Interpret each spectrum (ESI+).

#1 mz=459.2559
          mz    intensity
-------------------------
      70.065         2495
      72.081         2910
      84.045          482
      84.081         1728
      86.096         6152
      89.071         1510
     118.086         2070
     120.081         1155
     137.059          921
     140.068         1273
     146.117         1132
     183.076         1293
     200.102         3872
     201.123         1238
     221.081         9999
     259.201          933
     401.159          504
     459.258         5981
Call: Low-mass fragments fit 120.081 C8H10N+, 118.086 C5H12NO2+, 89.071 C3H9N2O+, 86.096 C5H12N+, 84.081 C5H10N+, 72.081 C4H10N+, 70.065 C4H8N+. Formula: undetermined. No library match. Elutes at 2.7 min.

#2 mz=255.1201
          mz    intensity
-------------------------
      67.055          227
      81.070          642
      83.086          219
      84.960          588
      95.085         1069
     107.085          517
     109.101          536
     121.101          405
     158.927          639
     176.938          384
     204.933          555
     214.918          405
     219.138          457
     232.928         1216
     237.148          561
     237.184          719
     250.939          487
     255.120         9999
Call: Low-mass fragments fit 109.101 C8H13+, 95.085 C7H11+, 83.086 C6H11+, 81.070 C6H9+, 67.055 C5H7+. Formula: undetermined. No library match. Elutes at 2.7 min.

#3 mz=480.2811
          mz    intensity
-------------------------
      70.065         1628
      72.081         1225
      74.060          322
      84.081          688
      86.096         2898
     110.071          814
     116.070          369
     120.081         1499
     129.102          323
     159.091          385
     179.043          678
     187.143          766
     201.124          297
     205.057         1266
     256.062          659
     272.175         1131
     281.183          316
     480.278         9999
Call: Low-mass fragments fit 159.091 C10H11N2+, 120.081 C8H10N+, 116.070 C5H10NO2+, 86.096 C5H12N+, 84.081 C5H10N+, 74.060 C3H8NO+, 72.081 C4H10N+, 70.065 C4H8N+. Formula: undetermined. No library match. Elutes at 2.7 min.

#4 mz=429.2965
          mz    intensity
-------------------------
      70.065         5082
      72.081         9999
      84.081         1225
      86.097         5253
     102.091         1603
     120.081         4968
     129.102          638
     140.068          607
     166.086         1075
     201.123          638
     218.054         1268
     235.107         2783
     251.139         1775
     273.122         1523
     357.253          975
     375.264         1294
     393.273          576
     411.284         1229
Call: Precursor loses 3 H2O to 375.264. Low-mass fragments fit 120.081 C8H10N+, 86.097 C5H12N+, 84.081 C5H10N+, 72.081 C4H10N+, 70.065 C4H8N+. Formula candidates: C22H41N2O6+ 0.45. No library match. Elutes at 2.7 min.

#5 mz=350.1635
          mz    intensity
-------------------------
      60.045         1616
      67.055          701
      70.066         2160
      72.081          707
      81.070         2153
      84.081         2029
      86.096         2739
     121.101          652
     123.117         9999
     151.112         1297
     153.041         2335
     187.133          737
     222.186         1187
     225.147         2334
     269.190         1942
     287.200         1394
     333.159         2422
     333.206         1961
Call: Low-mass fragments fit 123.117 C9H15+, 86.096 C5H12N+, 84.081 C5H10N+, 81.070 C6H9+, 72.081 C4H10N+, 70.066 C4H8N+, 67.055 C5H7+, 60.045 C2H6NO+. Formula: undetermined. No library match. Elutes at 2.7 min.

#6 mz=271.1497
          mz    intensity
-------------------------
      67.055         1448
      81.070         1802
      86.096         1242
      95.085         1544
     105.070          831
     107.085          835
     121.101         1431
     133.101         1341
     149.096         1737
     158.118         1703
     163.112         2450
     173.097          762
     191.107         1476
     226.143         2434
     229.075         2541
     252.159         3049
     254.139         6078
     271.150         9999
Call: Low-mass fragments fit 133.101 C10H13+, 107.085 C8H11+, 105.070 C8H9+, 95.085 C7H11+, 81.070 C6H9+, 67.055 C5H7+. Formula: undetermined. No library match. Elutes at 2.7 min.

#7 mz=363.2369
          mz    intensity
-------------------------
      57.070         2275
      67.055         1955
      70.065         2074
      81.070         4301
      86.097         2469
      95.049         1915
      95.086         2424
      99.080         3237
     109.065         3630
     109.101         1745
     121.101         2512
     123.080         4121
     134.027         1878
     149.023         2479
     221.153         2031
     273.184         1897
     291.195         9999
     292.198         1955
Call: Low-mass fragments fit 109.101 C8H13+, 95.086 C7H11+, 86.097 C5H12N+, 81.070 C6H9+, 70.065 C4H8N+, 67.055 C5H7+, 57.070 C4H9+. Formula: undetermined. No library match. Elutes at 2.7 min.

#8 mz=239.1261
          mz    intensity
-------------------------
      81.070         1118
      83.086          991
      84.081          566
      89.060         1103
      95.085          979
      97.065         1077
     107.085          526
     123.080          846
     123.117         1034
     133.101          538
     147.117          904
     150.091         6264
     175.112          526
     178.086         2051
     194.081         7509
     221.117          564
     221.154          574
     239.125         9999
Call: Low-mass fragments fit 147.117 C11H15+, 133.101 C10H13+, 123.117 C9H15+, 107.085 C8H11+, 95.085 C7H11+, 89.060 C4H9O2+, 84.081 C5H10N+, 83.086 C6H11+, 81.070 C6H9+. Formula: undetermined. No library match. Elutes at 2.7 min.

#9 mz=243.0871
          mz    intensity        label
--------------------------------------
      81.070          109
      84.081          111
      95.085          166
     109.101          107
     119.085          111     C9H11+
     135.117          396
     161.132          129
     172.087         1339  C10H10N3+
     173.090          148
     179.143          440
     197.012          157
     198.064          178
     200.082          277 C11H10N3O+
     207.138          228
     216.077         1383 C11H10N3O2+
     217.081          185
     225.148          351
     243.087         9999  precursor
Call: [M+H]+ of C12H10N4O2; a weak lead is lumichrome, Cc1cc2nc3[nH]c(=O)[nH]c(=O)c3nc2cc1C or something close to it. Estimated probability 0.64. Elutes at 2.7 min.

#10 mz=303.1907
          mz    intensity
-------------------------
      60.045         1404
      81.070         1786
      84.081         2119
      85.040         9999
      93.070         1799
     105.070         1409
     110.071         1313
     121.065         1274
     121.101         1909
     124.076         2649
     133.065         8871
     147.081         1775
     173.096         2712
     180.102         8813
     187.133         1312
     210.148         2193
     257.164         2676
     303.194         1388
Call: Low-mass fragments fit 105.070 C8H9+, 93.070 C7H9+, 85.040 C3H5N2O+, 84.081 C5H10N+, 81.070 C6H9+, 60.045 C2H6NO+. Formula candidates: C14H27N2O5+ 0.13. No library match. Elutes at 2.7 min.

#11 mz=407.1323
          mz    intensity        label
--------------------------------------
      70.065          433
      72.081          208
      84.081          400
      86.097          493
     137.023         1102    C7H5O3+
     137.060          878    C8H9O2+
     151.075          372
     153.091          273
     165.055          901    C9H9O3+
     167.070          289
     179.070         4243  C10H11O3+
     180.073          474
     197.081          370
     225.076         9999  C11H13O5+
     226.079         1316
     289.180          218
Call: Tentative composition C20H23O9+. Estimated probability 0.66. Elutes at 2.7 min.

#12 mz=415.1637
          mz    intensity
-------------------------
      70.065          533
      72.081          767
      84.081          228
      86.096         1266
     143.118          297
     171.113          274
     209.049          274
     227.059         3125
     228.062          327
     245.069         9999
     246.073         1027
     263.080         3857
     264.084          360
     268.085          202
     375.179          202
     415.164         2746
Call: Low-mass fragments fit 86.096 C5H12N+, 72.081 C4H10N+, 70.065 C4H8N+. Formula: undetermined. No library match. Elutes at 2.7 min.

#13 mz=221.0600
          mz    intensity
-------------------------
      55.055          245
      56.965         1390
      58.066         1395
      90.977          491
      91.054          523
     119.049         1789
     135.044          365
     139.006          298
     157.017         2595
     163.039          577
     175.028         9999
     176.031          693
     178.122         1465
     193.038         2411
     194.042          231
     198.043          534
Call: Low-mass fragments fit 58.066 C3H8N+. Formula: undetermined. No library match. Elutes at 2.8 min.

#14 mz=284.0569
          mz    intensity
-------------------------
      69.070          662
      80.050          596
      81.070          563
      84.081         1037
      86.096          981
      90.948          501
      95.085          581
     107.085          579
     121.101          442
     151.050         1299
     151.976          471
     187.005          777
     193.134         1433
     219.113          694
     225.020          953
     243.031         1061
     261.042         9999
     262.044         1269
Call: Low-mass fragments fit 107.085 C8H11+, 95.085 C7H11+, 84.081 C5H10N+, 81.070 C6H9+, 80.050 C5H6N+, 69.070 C5H9+. Formula: undetermined. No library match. Elutes at 2.8 min.

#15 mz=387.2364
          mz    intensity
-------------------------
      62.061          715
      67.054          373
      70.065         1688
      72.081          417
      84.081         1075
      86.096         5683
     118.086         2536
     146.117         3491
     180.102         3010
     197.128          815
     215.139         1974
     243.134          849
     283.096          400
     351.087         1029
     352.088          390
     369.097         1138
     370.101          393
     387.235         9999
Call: Low-mass fragments fit 118.086 C5H12NO2+, 86.096 C5H12N+, 84.081 C5H10N+, 72.081 C4H10N+, 70.065 C4H8N+, 67.054 C5H7+, 62.061 C2H8NO+. Formula: undetermined. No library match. Elutes at 2.8 min.

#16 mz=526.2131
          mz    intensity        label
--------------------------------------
      70.065         4509     C4H8N+
      72.081         1802    C4H10N+
      84.081         1400    C5H10N+
      86.096         5571    C5H12N+
     110.071          604    C5H8N3+
     120.081         3252    C8H10N+
     140.070         1737  C7H10NO2+
     166.086          671  C9H12NO2+
     201.123         2807 C9H17N2O3+
     204.066          723 C11H10NO3+
     295.107         1360 C17H15N2O3+
     313.117         1944 C17H17N2O4+
     325.118         2905 C18H17N2O4+
     335.102         2062 C19H15N2O4+
     353.113         9999 C19H17N2O5+
     354.116         2676
     385.140          687 C20H21N2O6+
     494.194         2612 C26H28N3O7+
Call: Tentative composition C27H32N3O8+. Estimated probability 0.53. Elutes at 2.8 min.

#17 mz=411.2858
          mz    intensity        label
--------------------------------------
      70.065         9999     C4H8N+
      72.081         5754    C4H10N+
      86.096         2234    C5H12N+
      87.092         4009   C4H11N2+
      88.076         1600   C4H10NO+
      95.086         1103     C7H11+
     109.101          649     C8H13+
     110.071         1380
     120.081         2332    C8H10N+
     121.101          860
     193.084          905
     357.253         1458 C22H33N2O2+
     375.264         3164 C22H35N2O3+
     376.267         1130
     393.224         2508
     393.275         7247 C22H37N2O4+
     394.278         2095
     411.284         4696  precursor
Call: Likely formula C22H38N2O5 ([M+H]+, ion C22H39N2O5+). Estimated probability 0.81. Elutes at 2.8 min.

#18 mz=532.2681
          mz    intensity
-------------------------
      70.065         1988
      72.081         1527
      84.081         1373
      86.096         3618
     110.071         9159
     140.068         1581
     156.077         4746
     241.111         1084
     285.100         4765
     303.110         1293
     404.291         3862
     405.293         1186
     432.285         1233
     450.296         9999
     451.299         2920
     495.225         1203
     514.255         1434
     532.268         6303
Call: Formula candidates: C24H42N3O8S+ 0.53. Top candidate: [M+H]+ of C24H41N3O8S. If C24H42N3O8S+: fragment formulas: 514.255 C24H40N3O7S+, 450.296 C24H40N3O5+, 432.285 C24H38N3O4+, 404.291 C23H38N3O3+, 303.110 C10H23O8S+, 241.111 C9H21O5S+, 156.077 C6H10N3O2+, 110.071 C5H8N3+, 86.096 C5H12N+, 84.081 C5H10N+, 72.081 C4H10N+, 70.065 C4H8N+. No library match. Elutes at 2.8 min.

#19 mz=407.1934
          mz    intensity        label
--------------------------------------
      70.065          748     C4H8N+
      72.081          592    C4H10N+
      81.070          223      C6H9+
      84.081          488    C5H10N+
      86.096         1207    C5H12N+
      93.070          387      C7H9+
      95.085          339     C7H11+
     104.070          828  C4H10NO2+
     107.085          358     C8H11+
     116.070          487  C5H10NO2+
     120.081         1058    C8H10N+
     123.080          406    C8H11O+
     175.076          415  C11H11O2+
     180.102          626 C10H14NO2+
     234.123          378
     289.179          524  C18H25O3+
     291.195         1019  C18H27O3+
     407.195         9999  precursor
Call: Likely formula C22H28N2O4 ([M+Na]+, ion C22H28N2NaO4+). This ion alone may not settle the call. Estimated probability 0.85. Elutes at 2.8 min.

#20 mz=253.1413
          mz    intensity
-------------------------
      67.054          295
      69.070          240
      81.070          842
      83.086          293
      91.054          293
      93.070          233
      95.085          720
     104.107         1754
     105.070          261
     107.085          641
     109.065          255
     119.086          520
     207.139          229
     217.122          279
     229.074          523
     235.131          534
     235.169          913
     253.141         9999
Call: Precursor loses H2O to 235.131. Low-mass fragments fit 107.085 C8H11+, 104.107 C5H14NO+, 95.085 C7H11+, 91.054 C7H7+, 83.086 C6H11+, 81.070 C6H9+, 69.070 C5H9+, 67.054 C5H7+. Formula: undetermined. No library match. Elutes at 2.9 min.

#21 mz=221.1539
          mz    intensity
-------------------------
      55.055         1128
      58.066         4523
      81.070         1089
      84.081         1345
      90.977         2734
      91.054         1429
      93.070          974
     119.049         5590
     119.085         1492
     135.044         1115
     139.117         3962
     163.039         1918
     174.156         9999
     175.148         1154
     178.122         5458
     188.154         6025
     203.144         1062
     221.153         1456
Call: Precursor loses H2O to 203.144, CH2O2 to 175.148. Low-mass fragments fit 119.085 C9H11+, 93.070 C7H9+, 91.054 C7H7+, 84.081 C5H10N+, 81.070 C6H9+, 58.066 C3H8N+, 55.055 C4H7+. Formula: undetermined. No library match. Elutes at 2.9 min.

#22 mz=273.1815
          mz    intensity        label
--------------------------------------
      67.055          424      C5H7+
      81.070          667      C6H9+
      93.070          340
      95.085          477     C7H11+
     131.085          352
     133.101          407    C10H13+
     159.117          337
     168.138         4748  C10H18NO+
     169.141          420
     186.149          738 C10H20NO2+
     194.154         1269  C12H20NO+
     212.164          576 C12H22NO2+
     232.927          572
     237.160         9999 C13H21N2O2+
     238.163         1711
     255.170         3610 C13H23N2O3+
     256.173          508
     273.185          887
Call: Likely formula C13H24N2O4 ([M+H]+, ion C13H25N2O4+). This scan alone may not settle the call. Estimated probability 0.76. Elutes at 2.9 min.

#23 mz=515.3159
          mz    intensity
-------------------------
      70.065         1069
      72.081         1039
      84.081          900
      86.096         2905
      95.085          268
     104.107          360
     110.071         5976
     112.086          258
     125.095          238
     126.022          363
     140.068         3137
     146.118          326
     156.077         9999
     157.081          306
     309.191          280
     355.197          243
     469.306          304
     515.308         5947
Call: Low-mass fragments fit 86.096 C5H12N+, 84.081 C5H10N+, 72.081 C4H10N+, 70.065 C4H8N+. Formula: undetermined. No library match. Elutes at 2.9 min.

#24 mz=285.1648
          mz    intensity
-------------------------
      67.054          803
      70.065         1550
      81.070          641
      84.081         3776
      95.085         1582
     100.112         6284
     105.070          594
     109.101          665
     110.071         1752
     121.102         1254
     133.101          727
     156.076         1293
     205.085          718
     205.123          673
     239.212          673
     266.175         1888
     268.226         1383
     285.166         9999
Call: Low-mass fragments fit 156.076 C6H10N3O2+, 133.101 C10H13+, 109.101 C8H13+, 105.070 C8H9+, 100.112 C6H14N+, 95.085 C7H11+, 84.081 C5H10N+, 81.070 C6H9+, 70.065 C4H8N+, 67.054 C5H7+. Formula: undetermined. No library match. Elutes at 2.9 min.

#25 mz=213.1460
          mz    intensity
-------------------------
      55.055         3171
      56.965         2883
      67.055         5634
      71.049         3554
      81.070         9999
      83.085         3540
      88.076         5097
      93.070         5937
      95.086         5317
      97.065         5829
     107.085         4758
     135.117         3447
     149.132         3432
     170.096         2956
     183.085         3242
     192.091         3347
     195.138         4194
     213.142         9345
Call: Formula: undetermined. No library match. Elutes at 2.9 min.

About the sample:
Organism or sample type: Mus musculus
Mass spectrometer: Q Exactive
Material: feces
Strain: C57BL/6N
Method: C18 UHPLC, Q Exactive, positive mode
Data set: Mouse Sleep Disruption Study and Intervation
